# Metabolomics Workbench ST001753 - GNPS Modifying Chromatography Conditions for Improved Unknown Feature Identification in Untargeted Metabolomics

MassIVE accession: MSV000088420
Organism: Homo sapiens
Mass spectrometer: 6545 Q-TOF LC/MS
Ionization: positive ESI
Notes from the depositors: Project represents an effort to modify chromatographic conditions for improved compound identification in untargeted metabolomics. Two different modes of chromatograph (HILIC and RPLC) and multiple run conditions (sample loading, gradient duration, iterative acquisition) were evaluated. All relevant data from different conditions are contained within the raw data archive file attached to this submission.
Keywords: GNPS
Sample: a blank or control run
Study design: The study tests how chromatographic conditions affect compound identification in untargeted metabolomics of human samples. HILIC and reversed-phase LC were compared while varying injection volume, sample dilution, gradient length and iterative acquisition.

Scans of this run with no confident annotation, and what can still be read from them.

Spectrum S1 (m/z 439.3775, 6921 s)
57.0696 999 C4H9+
155.0703 830 C8H11O3+
71.0853 801 C5H11+
127.0716 360
85.1002 351 C6H13+
109.0629 324
98.0947 258
99.0812 234 C6H11O+
81.0645 205
43.0541 177 C3H7+
381.1201 75
90.0605 46
109.0890 36
99.1018 35
-> [M+H]+ of C27H50O4; a weak lead is CC(C)CCCCCCCCOC(=O)C1CCCCC1C(=O)OCCCCCC(C)C or something close to it. Class: Fatty Acyls. Estimated probability 0.52.
Possible structures for C27H50O4 [M+H]+ (probability): 10% CC(C)CCCCCCCOC(=O)C1CCCCC1C(=O)OCCCCCCC(C)C (in silico); 8% CC(C)CCCCCCCCOC(=O)C1CCCCC1C(=O)OCCCCCC(C)C; 7% CC(C)CCCCCCCCCOC(=O)C1CCCCC1C(=O)OCCCCC(C)C; 5% CC(C)CCCCCCCCCCOC(=O)C1CCCCC1C(=O)OCCCC(C)C; 3% CCCCCCCOC(=O)C1CCCCC1C(=O)OCCCCCCCCCC(C)C; 67% none of these

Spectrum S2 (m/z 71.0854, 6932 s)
41.0389 999 C3H5+ (loss of C2H6)
55.0556 612
43.0548 275 C3H7+ (loss of C2H4)
42.0356 236
41.2276 53
41.0645 35
-> Composition C5H11+; not identified further. Estimated probability 0.99.

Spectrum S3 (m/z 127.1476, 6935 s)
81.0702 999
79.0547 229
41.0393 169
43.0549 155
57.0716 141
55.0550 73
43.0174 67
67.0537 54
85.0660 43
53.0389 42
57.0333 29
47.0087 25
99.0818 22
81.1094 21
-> Composition C9H19+; not identified further. Some main peaks are unassigned, so the spectrum may be mixed.

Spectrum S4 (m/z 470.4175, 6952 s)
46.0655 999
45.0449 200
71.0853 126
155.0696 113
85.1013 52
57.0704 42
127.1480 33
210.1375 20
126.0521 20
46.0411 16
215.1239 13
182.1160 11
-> Tentative formulas, best first: C28H56NO4+ (72% of fragment height). Assuming C28H56NO4+: peaks explained: 155.0696 C8H11O3+, 85.1013 C6H13+, 71.0853 C5H11+, 57.0704 C4H9+, 46.0655 C2H8N+.

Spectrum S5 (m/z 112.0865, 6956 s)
42.0349 999 C2H4N+ (loss of C3H6N2)
69.0341 115
42.0612 32
109.9209 12
-> Likely formula C5H9N3 ([M+H]+, ion C5H10N3+). Estimated probability 0.74.

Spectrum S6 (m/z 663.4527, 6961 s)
663.4540 999 C42H64O4P+ precursor
607.3934 810 C38H56O4P+ (loss of C4H8)
551.3297 547 C34H48O4P+
495.2660 280 C30H40O4P+
59.0620 81
85.1020 74 C6H13+
57.0711 56
357.1120 55
439.1720 46
607.2972 40
163.0925 26
551.2579 25
606.0992 25
619.2056 22
-> Likely Tris(2,4-di-tert-butylphenyl)phosphate, CC(C)(C)c1ccc(OP(=O)(Oc2ccc(C(C)(C)C)cc2C(C)(C)C)Oc2ccc(C(C)(C)C)cc2C(C)(C)C)c(C(C)(C)C)c1 (C42H63O4P, [M+H]+). Class: Organic phosphoric acids and derivatives. Estimated probability 0.75.
Possible structures for C42H63O4P [M+H]+ (probability): 75% Tris(2,4-di-tert-butylphenyl)phosphate, CC(C)(C)c1ccc(OP(=O)(Oc2ccc(C(C)(C)C)cc2C(C)(C)C)Oc2ccc(C(C)(C)C)cc2C(C)(C)C)c(C(C)(C)C)c1; 25% none of these

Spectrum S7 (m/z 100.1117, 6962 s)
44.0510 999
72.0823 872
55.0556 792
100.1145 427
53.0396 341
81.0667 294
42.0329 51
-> Ion formula probably C6H14N+. This ion alone may not settle the call. Some main peaks are unassigned, so the spectrum may be mixed.

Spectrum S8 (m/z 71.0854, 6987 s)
43.0550 999 C3H7+ (loss of C2H4)
41.0393 601 C3H5+ (loss of C2H6)
56.0499 305
55.0566 208
56.0842 21
41.0681 11
-> Composition C5H11+; not identified further. Possibly formed in the source. Estimated probability 0.93.

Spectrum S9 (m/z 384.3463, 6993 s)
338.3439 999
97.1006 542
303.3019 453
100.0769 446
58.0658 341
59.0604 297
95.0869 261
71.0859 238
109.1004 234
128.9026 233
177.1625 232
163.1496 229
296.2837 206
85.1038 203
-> Low-mass fragments fit 97.1006 C7H13+, 71.0859 C5H11+, 59.0604 C2H7N2+, 58.0658 C3H8N+.

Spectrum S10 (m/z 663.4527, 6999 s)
607.3914 999 C38H56O4P+ (loss of C4H8)
663.4561 662 C42H64O4P+ precursor
551.3295 442 C34H48O4P+
495.2675 307 C30H40O4P+
383.1474 78
607.3212 76
57.0716 71
151.1160 54
77.0359 53
131.0714 32
645.1035 32
459.3138 28
619.4948 27
196.1292 24
-> Likely Tris(2,4-di-tert-butylphenyl)phosphate, CC(C)(C)c1ccc(OP(=O)(Oc2ccc(C(C)(C)C)cc2C(C)(C)C)Oc2ccc(C(C)(C)C)cc2C(C)(C)C)c(C(C)(C)C)c1 (C42H63O4P, [M+H]+). Class: Organic phosphoric acids and derivatives. Estimated probability 0.75.
Possible structures for C42H63O4P [M+H]+ (probability): 75% Tris(2,4-di-tert-butylphenyl)phosphate, CC(C)(C)c1ccc(OP(=O)(Oc2ccc(C(C)(C)C)cc2C(C)(C)C)Oc2ccc(C(C)(C)C)cc2C(C)(C)C)c(C(C)(C)C)c1; 25% none of these

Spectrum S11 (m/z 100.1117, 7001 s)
72.0806 999 C4H10N+ (loss of C2H4)
44.0504 674 C2H6N+ (loss of C4H8)
55.0549 389 C4H7+ (loss of C2H7N)
100.1121 384 C6H14N+ precursor
80.0553 275
73.0646 270
43.0179 182
57.0696 175 C4H9+ (loss of C2H5N)
44.0145 22
55.0838 11
-> Likely formula C6H13N ([M+H]+, ion C6H14N+). Estimated probability 0.85.

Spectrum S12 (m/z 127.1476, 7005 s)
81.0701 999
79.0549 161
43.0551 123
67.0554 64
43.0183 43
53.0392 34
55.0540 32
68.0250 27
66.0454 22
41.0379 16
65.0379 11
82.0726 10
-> Composition C9H19+; not identified further. Some main peaks are unassigned, so the spectrum may be mixed.

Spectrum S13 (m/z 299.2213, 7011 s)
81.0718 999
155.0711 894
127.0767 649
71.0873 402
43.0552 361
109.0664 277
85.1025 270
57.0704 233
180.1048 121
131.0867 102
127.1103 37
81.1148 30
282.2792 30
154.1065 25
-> Ion formula probably C17H31O4+. This ion alone may not settle the call.

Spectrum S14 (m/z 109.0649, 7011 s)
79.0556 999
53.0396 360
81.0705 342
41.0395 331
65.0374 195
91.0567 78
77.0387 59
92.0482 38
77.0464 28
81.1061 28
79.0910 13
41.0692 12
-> Mass differences fit CO to 81.0705, CH2O to 79.0556. Low-mass fragments fit 81.0705 C6H9+, 77.0387 C6H5+, 53.0396 C4H5+, 41.0395 C3H5+.

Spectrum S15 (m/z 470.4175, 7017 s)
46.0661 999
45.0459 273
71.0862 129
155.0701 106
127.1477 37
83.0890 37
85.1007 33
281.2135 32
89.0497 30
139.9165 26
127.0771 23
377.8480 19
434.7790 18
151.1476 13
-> Tentative formulas, best first: C28H56NO4+ (52% of fragment height). Assuming C28H56NO4+: fragment formulas: 155.0701 C8H11O3+, 71.0862 C5H11+, 46.0661 C2H8N+.

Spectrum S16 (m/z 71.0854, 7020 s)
43.0547 999 C3H7+ (loss of C2H4)
41.0381 952 C3H5+ (loss of C2H6)
55.0526 365
43.0964 118
43.0777 55
41.0654 22
55.0869 13
-> Composition C5H11+; not identified further. A better scan would help confirm this. Estimated probability 0.97.

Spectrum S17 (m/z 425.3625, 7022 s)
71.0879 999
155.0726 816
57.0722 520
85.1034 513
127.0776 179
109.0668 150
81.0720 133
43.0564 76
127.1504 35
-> Ion formula probably C26H49O4+. The call may need more than this one scan. Some main peaks are unassigned, so the spectrum may be mixed.

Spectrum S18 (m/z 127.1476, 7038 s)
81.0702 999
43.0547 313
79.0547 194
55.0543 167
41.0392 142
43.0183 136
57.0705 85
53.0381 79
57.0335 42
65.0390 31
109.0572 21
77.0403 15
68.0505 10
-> Composition C9H19+; not identified further. Some main peaks are unassigned, so the spectrum may be mixed.

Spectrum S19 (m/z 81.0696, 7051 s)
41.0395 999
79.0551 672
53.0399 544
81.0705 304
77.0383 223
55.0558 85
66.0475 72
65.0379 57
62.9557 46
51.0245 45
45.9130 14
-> Ion formula probably C6H9+. Possibly formed in the source.

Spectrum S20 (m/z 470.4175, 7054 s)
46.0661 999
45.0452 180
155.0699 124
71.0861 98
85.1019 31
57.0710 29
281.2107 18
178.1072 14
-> Low-mass fragments fit 71.0861 C5H11+, 46.0661 C2H8N+. Tentative formulas, best first: C28H56NO4+ (79% of fragment height).

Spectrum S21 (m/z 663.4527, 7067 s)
663.4536 999 C42H64O4P+ precursor
607.3906 912 C38H56O4P+ (loss of C4H8)
551.3317 662 C34H48O4P+
495.2659 153 C30H40O4P+
608.3969 103
59.0605 103
57.0701 96 C4H9+ (piece *C(C)(C)C)
131.0621 75
175.1335 65
495.2268 64
173.1185 61
560.5110 50
629.6201 47
89.0627 45
-> Likely Tris(2,4-di-tert-butylphenyl)phosphate, CC(C)(C)c1ccc(OP(=O)(Oc2ccc(C(C)(C)C)cc2C(C)(C)C)Oc2ccc(C(C)(C)C)cc2C(C)(C)C)c(C(C)(C)C)c1 (C42H63O4P, [M+H]+). Class: Organic phosphoric acids and derivatives. Estimated probability 0.74.
Possible structures for C42H63O4P [M+H]+ (probability): 74% Tris(2,4-di-tert-butylphenyl)phosphate, CC(C)(C)c1ccc(OP(=O)(Oc2ccc(C(C)(C)C)cc2C(C)(C)C)Oc2ccc(C(C)(C)C)cc2C(C)(C)C)c(C(C)(C)C)c1; 26% none of these

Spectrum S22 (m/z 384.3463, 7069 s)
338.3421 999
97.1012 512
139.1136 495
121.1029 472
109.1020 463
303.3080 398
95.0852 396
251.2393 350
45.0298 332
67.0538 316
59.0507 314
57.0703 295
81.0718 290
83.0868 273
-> Mass differences fit CH2O2 to 338.3421. Low-mass fragments fit 109.1020 C8H13+, 97.1012 C7H13+, 95.0852 C7H11+, 67.0538 C5H7+, 57.0703 C4H9+.

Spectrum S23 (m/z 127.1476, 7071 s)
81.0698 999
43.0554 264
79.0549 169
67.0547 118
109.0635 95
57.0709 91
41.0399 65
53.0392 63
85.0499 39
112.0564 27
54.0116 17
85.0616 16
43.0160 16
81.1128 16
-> Ion formula probably C9H19+. The call may need more than this one scan. Some main peaks are unassigned, so the spectrum may be mixed.

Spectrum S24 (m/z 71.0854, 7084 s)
41.0386 999 C3H5+ (loss of C2H6)
42.0337 619
43.0531 456 C3H7+ (loss of C2H4)
43.1221 30
42.0562 30
41.0671 26
55.0557 22
41.1678 19
43.0888 14
-> Composition C5H11+; not identified further. Estimated probability 0.99.

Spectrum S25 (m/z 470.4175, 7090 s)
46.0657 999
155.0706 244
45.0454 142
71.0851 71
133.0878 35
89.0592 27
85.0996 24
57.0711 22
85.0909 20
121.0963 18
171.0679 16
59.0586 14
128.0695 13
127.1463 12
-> Low-mass fragments fit 71.0851 C5H11+, 46.0657 C2H8N+. Tentative formulas, best first: C28H56NO4+ (58% of fragment height).

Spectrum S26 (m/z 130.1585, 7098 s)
57.0694 999 C4H9+ (loss of C4H11N)
41.0391 887 C3H5+ (loss of C5H15N)
130.1579 614 C8H20N+ precursor
97.8286 100
41.3407 35
57.0979 28
49.7693 24
57.1084 24
57.2582 20
-> Composition C8H20N+; not identified further. Class: Organonitrogen compounds. Estimated probability 1.00.

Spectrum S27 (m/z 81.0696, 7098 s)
41.0386 999 C3H5+ (loss of C3H4)
79.0534 569
53.0378 429 C4H5+ (loss of C2H4)
81.0698 346 C6H9+ precursor
77.0379 253
66.0468 157
65.0380 154 C5H5+ (loss of CH4)
62.9629 104
55.0548 77 C4H7+ (loss of C2H2)
40.0305 60
-> Ion formula probably C6H9+. Estimated probability 0.73.

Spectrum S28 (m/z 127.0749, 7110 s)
81.0709 999 C6H9+ (loss of CH2O2)
79.0557 244
43.0557 216
41.0392 118 C3H5+ (loss of C4H6O2)
43.0198 67
55.0558 58
127.0740 50 C7H11O2+ precursor
51.9409 49
67.0543 49 C5H7+ (loss of C2H4O2)
57.0711 38
80.8696 16
51.9772 14
-> Ion formula probably C7H11O2+. This ion alone may not settle the call. Estimated probability 0.77.

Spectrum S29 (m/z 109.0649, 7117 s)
81.0691 999 C6H9+ (loss of CO)
79.0546 518 C6H7+ (loss of CH2O)
78.0342 309
53.0385 304 C4H5+ (loss of C3H4O)
41.0390 289 C3H5+ (loss of C4H4O)
77.0405 277
55.0552 240 C4H7+ (loss of C3H2O)
66.0449 221
65.0377 216 C5H5+ (loss of C2H4O)
67.0547 163 C5H7+ (loss of C2H2O)
92.0478 68
67.0671 29
79.0865 23
78.0642 21
-> Likely formula C7H8O ([M+H]+, ion C7H9O+). Estimated probability 0.79.
